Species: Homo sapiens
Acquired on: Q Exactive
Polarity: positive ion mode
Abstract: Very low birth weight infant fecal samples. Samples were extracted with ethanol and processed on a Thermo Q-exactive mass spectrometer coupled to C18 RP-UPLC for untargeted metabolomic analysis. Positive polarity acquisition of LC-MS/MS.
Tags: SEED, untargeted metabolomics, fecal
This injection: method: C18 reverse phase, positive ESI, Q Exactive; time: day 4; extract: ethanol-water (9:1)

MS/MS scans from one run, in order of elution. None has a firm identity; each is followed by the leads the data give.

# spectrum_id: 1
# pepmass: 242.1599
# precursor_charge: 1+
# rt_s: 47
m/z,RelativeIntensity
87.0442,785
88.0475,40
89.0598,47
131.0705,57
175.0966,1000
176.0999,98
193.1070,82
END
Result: Ion C9H24NO6+, likely [M+NH4]+ of C9H20O6; structure open. Estimated probability 0.79.
Annotated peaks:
- 87.0442 C4H7O2+ (loss of C5H17NO4)
- 89.0598 C4H9O2+ (loss of C5H15NO4)
- 131.0705 C6H11O3+ (loss of C3H13NO3)
- 175.0966 C8H15O4+ (loss of CH9NO2)
- 193.1070 C8H17O5+ (loss of CH7NO)

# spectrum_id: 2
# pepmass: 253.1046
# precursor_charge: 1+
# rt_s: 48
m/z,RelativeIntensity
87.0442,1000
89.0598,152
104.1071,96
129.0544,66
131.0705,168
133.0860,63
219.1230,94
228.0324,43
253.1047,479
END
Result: Ion C11H18NaO5+, likely [M+Na]+ of C11H18O5; structure open. Estimated probability 0.80.
Annotated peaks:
- 87.0442 C4H7O2+ (loss of C7H11NaO3)
- 89.0598 C4H9O2+ (loss of C7H9NaO3)
- 129.0544 C6H9O3+ (loss of C5H9NaO2)
- 131.0705 C6H11O3+ (loss of C5H7NaO2)
- 133.0860 C6H13O3+ (loss of C5H5NaO2)
- 253.1047 precursor

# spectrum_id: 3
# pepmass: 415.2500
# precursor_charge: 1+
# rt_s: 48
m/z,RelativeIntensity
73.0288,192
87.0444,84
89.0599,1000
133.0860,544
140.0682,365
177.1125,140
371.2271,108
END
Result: By mass alone: 89.0599 C4H9O2+, 87.0444 C4H7O2+, 73.0288 C3H5O2+. Commonly read as 89.0599 (polyethylene glycol unit), though other structures fit.

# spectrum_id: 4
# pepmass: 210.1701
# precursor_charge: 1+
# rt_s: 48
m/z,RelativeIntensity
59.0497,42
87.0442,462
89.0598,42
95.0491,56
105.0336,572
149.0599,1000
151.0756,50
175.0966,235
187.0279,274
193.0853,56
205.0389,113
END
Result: Tentative composition C9H24NO4+. The call may need more than this one scan. Much of the strong signal is not assigned to this ion.

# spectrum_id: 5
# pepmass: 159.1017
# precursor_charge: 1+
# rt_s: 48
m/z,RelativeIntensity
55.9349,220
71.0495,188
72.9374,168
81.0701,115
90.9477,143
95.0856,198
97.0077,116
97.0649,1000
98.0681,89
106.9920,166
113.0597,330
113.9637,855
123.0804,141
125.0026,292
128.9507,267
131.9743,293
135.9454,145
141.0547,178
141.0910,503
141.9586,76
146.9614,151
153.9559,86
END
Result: Ion C8H15O3+, likely [M+H]+ of C8H14O3; structure open. Much of the strong signal is not assigned to this ion.

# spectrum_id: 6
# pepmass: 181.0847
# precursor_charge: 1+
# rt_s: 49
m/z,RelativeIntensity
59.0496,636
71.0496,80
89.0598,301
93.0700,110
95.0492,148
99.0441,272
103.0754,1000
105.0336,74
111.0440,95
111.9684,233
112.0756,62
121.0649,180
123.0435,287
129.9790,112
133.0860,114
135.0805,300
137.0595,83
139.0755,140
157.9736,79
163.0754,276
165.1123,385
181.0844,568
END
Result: Neutral losses: CH2O2 to 135.0805. By mass alone: 93.0700 C7H9+, 89.0598 C4H9O2+, 71.0496 C4H7O+, 59.0496 C3H7O+. Commonly read as 89.0598 (polyethylene glycol unit), though other structures fit.

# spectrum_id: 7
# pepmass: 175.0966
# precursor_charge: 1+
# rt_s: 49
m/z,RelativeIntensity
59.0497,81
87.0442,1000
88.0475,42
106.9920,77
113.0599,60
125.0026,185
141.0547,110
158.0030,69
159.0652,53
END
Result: Ion C8H15O4+, likely [M+H]+ of C8H14O4; structure open. Estimated probability 0.86.
Annotated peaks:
- 59.0497 C3H7O+ (loss of C5H8O3)
- 87.0442 C4H7O2+ (loss of C4H8O2)
- 113.0599 C6H9O2+ (loss of C2H6O2)
- 141.0547 C7H9O3+ (loss of CH6O)
- 159.0652 C7H11O4+ (loss of CH4)

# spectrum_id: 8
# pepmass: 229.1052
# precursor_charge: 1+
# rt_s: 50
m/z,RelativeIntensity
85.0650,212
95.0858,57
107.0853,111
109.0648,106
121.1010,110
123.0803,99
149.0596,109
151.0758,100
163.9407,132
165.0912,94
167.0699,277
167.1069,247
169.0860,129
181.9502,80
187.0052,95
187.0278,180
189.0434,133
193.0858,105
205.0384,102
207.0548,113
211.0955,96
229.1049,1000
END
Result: Tentative composition C9H18NaO5+. A better scan would help confirm this.

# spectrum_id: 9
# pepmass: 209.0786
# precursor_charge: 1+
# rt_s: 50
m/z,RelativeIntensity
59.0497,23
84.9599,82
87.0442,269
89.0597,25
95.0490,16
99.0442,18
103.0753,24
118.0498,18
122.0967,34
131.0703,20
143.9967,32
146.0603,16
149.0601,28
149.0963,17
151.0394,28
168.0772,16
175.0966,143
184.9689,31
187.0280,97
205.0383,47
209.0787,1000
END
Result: Composition C9H14NaO4+; not identified further. This ion alone may not settle the call.

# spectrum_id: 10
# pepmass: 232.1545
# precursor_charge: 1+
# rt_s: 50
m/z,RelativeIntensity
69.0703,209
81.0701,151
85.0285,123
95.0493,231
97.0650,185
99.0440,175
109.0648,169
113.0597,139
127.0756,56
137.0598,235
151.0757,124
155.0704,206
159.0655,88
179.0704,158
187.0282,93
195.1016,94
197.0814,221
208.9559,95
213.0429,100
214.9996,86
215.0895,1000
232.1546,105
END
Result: Tentative composition C11H22NO4+. Estimated probability 0.81.
Annotated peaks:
- 69.0703 C5H9+ (loss of C6H13NO4)
- 81.0701 C6H9+ (loss of C5H13NO4)
- 85.0285 C4H5O2+ (loss of C7H17NO2)
- 95.0493 C6H7O+ (loss of C5H15NO3)
- 97.0650 C6H9O+ (loss of C5H13NO3)
- 99.0440 C5H7O2+ (loss of C6H15NO2)
- 109.0648 C7H9O+ (loss of C4H13NO3)
- 113.0597 C6H9O2+ (loss of C5H13NO2)
- 127.0756 C7H11O2+ (loss of C4H11NO2)
- 137.0598 C8H9O2+ (loss of C3H13NO2)
- 151.0757 C9H11O2+ (loss of C2H11NO2)
- 155.0704 C8H11O3+ (loss of C3H11NO)
- 159.0655 C7H11O4+ (loss of C4H11N)
- 232.1546 precursor

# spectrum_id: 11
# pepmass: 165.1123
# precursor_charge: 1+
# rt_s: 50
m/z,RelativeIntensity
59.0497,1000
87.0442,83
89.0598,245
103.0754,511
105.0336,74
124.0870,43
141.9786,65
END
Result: [M+H]+ of C7H16O4, probably Triethylene glycol monomethyl ether, COCCOCCOCCO. Likely class: Organooxygen compounds. Estimated probability 0.73.
Annotated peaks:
- 59.0497 C3H7O+ (loss of C4H10O3)
- 87.0442 C4H7O2+ (loss of C3H10O2)
- 89.0598 C4H9O2+ (loss of C3H8O2)
- 103.0754 C5H11O2+ (*CCOCCOC)
Ranked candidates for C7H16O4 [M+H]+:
- Triethylene glycol monomethyl ether, COCCOCCOCCO, p=73%
- other, p=27%

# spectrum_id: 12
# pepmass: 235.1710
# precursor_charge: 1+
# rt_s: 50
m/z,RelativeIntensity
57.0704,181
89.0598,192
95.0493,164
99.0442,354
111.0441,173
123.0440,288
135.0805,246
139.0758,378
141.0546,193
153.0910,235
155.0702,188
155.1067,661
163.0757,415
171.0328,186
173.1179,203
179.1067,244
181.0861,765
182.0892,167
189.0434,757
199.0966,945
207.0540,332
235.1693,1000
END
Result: Ion C15H23O2+, likely [M+H]+ of C15H22O2; structure open.

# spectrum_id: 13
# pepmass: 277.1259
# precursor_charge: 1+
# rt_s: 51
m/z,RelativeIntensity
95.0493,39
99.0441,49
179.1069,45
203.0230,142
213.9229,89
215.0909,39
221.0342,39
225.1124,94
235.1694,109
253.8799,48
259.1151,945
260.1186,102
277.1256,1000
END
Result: Ion C10H22NaO7+, likely [M+Na]+ of C10H22O7; structure open. Estimated probability 0.72.
Annotated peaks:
- 95.0493 C6H7O+ (loss of C4H15NaO6)
- 99.0441 C5H7O2+ (loss of C5H15NaO5)
- 259.1151 C10H20NaO6+ (loss of H2O)
- 277.1256 precursor

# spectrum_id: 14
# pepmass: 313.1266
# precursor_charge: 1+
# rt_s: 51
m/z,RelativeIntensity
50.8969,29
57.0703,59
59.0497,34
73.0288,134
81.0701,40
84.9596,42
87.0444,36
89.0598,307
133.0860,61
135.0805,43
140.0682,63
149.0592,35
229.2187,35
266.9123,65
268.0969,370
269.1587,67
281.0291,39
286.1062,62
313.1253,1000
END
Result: Tentative composition C13H22NaO7+. A better scan would help confirm this.

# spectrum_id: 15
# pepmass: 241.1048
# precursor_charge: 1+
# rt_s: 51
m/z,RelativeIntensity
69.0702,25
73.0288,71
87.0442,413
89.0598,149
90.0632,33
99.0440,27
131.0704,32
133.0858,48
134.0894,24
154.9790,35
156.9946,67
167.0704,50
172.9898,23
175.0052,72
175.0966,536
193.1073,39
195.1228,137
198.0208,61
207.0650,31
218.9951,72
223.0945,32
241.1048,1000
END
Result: Ion C10H18NaO5+, likely [M+Na]+ of C10H18O5; structure open. A better scan would help confirm this. Estimated probability 0.89.
Annotated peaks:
- 69.0702 C5H9+ (loss of C5H9NaO5)
- 73.0288 C3H5O2+ (loss of C7H13NaO3)
- 87.0442 C4H7O2+ (loss of C6H11NaO3)
- 89.0598 C4H9O2+ (loss of C6H9NaO3)
- 99.0440 C5H7O2+ (loss of C5H11NaO3)
- 131.0704 C6H11O3+ (loss of C4H7NaO2)
- 133.0858 C6H13O3+ (loss of C4H5NaO2)
- 167.0704 C9H11O3+ (loss of CH7NaO2)
- 175.0966 C8H15O4+ (loss of C2H3NaO)
- 193.1073 C8H17O5+ (loss of C2HNa)
- 223.0945 C10H16NaO4+ (loss of H2O)
- 241.1048 precursor

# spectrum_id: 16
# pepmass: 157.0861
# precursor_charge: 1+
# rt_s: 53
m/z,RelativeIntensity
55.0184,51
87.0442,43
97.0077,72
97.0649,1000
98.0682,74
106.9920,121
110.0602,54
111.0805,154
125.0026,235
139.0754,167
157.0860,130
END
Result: Ion C8H13O3+, likely [M+H]+ of C8H12O3; structure open. Estimated probability 0.87.
Annotated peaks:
- 55.0184 C3H3O+ (loss of C5H10O2)
- 87.0442 C4H7O2+ (loss of C4H6O)
- 97.0649 C6H9O+ (loss of C2H4O2)
- 111.0805 C7H11O+ (loss of CH2O2)
- 139.0754 C8H11O2+ (loss of H2O)
- 157.0860 precursor
Ranked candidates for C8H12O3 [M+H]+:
- 6-(2-oxopropyl)oxan-2-one, CC(=O)CC1CCCC(=O)O1, p=14%
- 5-butanoyloxolan-2-one, CCCC(=O)C1CCC(=O)O1, p=8%
- 3-(3-oxobutyl)oxolan-2-one, CC(=O)CCC1CCOC1=O, p=4%
- other, p=74%

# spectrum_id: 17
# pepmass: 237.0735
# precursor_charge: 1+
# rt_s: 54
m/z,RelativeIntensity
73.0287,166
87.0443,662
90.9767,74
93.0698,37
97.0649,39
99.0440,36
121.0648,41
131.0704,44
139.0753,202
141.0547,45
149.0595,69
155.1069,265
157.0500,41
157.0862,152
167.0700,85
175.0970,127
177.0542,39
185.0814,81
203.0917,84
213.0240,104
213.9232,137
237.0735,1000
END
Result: Ion C10H14NaO5+, likely [M+Na]+ of C10H14O5; structure open. A better scan would help confirm this. Estimated probability 0.73.
Annotated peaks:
- 73.0287 C3H5O2+ (loss of C7H9NaO3)
- 87.0443 C4H7O2+ (loss of C6H7NaO3)
- 93.0698 C7H9+ (loss of C3H5NaO5)
- 97.0649 C6H9O+ (loss of C4H5NaO4)
- 99.0440 C5H7O2+ (loss of C5H7NaO3)
- 121.0648 C8H9O+ (loss of C2H5NaO4)
- 131.0704 C6H11O3+ (loss of C4H3NaO2)
- 139.0753 C8H11O2+ (loss of C2H3NaO3)
- 141.0547 C7H9O3+ (loss of C3H5NaO2)
- 149.0595 C9H9O2+ (loss of CH5NaO3)
- 157.0500 C7H9O4+ (loss of C3H5NaO)
- 157.0862 C8H13O3+ (loss of C2HNaO2)
- 167.0700 C9H11O3+ (loss of CH3NaO2)
- 177.0542 C10H9O3+ (loss of H5NaO2)
- 185.0814 C9H13O4+ (loss of CHNaO)
- 237.0735 precursor

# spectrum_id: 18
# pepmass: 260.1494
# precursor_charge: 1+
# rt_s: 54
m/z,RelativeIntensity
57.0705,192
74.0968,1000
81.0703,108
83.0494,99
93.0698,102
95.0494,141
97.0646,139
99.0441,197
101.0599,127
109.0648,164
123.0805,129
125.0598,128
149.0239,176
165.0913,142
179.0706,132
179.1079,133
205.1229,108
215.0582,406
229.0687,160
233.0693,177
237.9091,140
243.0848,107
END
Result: Tentative composition C12H22NO5+. Estimated probability 0.82.
Annotated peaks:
- 57.0705 C4H9+
- 74.0968 C4H12N+ (loss of C8H10O5)
- 81.0703 C6H9+ (loss of C6H13NO5)
- 83.0494 C5H7O+ (loss of C7H15NO4)
- 93.0698 C7H9+ (loss of C5H13NO5)
- 95.0494 C6H7O+ (loss of C6H15NO4)
- 97.0646 C6H9O+ (loss of C6H13NO4)
- 99.0441 C5H7O2+ (loss of C7H15NO3)
- 101.0599 C5H9O2+ (loss of C7H13NO3)
- 109.0648 C7H9O+ (loss of C5H13NO4)
- 123.0805 C8H11O+ (loss of C4H11NO4)
- 125.0598 C7H9O2+ (loss of C5H13NO3)
- 165.0913 C10H13O2+ (loss of C2H9NO3)
- 179.0706 C10H11O3+ (loss of C2H11NO2)
- 179.1079 C11H15O2+ (loss of CH7NO3)

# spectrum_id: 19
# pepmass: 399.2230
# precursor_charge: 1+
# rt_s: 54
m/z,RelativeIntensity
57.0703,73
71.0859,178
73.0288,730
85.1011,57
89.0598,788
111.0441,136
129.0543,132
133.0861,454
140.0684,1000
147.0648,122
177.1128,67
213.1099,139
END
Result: Ion C17H35O10+, likely [M+H]+ of C17H34O10; structure open. A better scan would help confirm this. Estimated probability 0.84.
Annotated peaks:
- 57.0703 C4H9+
- 71.0859 C5H11+
- 73.0288 C3H5O2+
- 85.1011 C6H13+
- 89.0598 C4H9O2+
- 111.0441 C6H7O2+
- 129.0543 C6H9O3+
- 133.0861 C6H13O3+
- 147.0648 C6H11O4+
- 177.1128 C8H17O4+
Ranked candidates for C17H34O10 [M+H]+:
- O=COCCOCCOCCOCCOCCOCCOCCOCCO (in silico), p=13%
- O=C(O)CCOCCOCCOCCOCCOCCOCCOCCO, p=12%
- other, p=75%

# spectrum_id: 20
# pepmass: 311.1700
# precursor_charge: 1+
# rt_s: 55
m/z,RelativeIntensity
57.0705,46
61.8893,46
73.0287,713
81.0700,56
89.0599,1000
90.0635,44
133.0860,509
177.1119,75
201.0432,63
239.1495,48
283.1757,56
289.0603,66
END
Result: Tentatively O=COCCOCCOCCOCCOCCOCCO or a related isomer (C13H26O8, [M+H]+). Likely class: Carboxylic acids and derivatives. Estimated probability 0.52.
Annotated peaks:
- 57.0705 C4H9+
- 73.0287 C3H5O2+
- 81.0700 C6H9+
- 89.0599 C4H9O2+
- 133.0860 C6H13O3+ (loss of C7H14O5)
- 177.1119 C8H17O4+ (loss of C5H10O4)
- 239.1495 C10H23O6+ (loss of C3H4O2)
- 283.1757 C12H27O7+ (loss of CO)
Ranked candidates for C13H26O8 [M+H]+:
- O=COCCOCCOCCOCCOCCOCCO, p=41%
- O=C(O)CCOCCOCCOCCOCCOCCO, p=3%
- other, p=56%

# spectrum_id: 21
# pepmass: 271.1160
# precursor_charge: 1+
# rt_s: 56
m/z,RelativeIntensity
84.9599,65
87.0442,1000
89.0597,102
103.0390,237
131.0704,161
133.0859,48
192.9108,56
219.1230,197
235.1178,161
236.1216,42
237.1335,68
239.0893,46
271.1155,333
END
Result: Tentative composition C11H20NaO6+. Estimated probability 0.51.
Annotated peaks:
- 87.0442 C4H7O2+ (loss of C7H13NaO4)
- 89.0597 C4H9O2+ (loss of C7H11NaO4)
- 103.0390 C4H7O3+ (loss of C7H13NaO3)
- 131.0704 C6H11O3+ (loss of C5H9NaO3)
- 133.0859 C6H13O3+ (loss of C5H7NaO3)
- 219.1230 C10H19O5+ (loss of CHNaO)
- 235.1178 C10H19O6+ (loss of CHNa)
- 239.0893 C10H16NaO5+ (loss of CH4O)
- 271.1155 precursor

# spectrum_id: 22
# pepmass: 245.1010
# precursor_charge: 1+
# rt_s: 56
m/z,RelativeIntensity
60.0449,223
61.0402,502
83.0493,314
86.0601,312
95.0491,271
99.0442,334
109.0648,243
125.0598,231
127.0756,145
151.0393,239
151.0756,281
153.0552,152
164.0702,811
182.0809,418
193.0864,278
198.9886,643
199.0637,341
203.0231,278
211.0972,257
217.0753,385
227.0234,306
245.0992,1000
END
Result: Tentative composition C9H18NaO6+. A better scan would help confirm this. Much of the strong signal is not assigned to this ion.
